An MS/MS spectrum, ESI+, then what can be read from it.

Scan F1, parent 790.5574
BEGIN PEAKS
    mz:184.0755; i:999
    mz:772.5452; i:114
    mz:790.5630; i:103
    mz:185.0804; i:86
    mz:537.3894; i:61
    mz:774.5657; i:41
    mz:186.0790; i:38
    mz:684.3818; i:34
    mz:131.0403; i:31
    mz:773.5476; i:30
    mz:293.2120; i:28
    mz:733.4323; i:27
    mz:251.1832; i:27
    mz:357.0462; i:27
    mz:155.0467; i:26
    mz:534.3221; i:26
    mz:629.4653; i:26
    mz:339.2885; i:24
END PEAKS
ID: A weak lead: PS 36:1, C42H80NO10P, [M+H]+. This scan alone may not settle the call. Observed at 9.0 min.
Fragment ions: 537.3894 C28H58O7P+ | 772.5452 C42H79NO9P+ loss of H2O | 790.5630 C42H81NO10P+ (precursor)

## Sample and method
Sample origin: Mus musculus
Acquired on: maXis
Sample: health: healthy; genotype: germ free; sex: female; extract: ethanol-water (9:1); method: extraction ethanol-water (9:1); C18 positive ESI
Dataset: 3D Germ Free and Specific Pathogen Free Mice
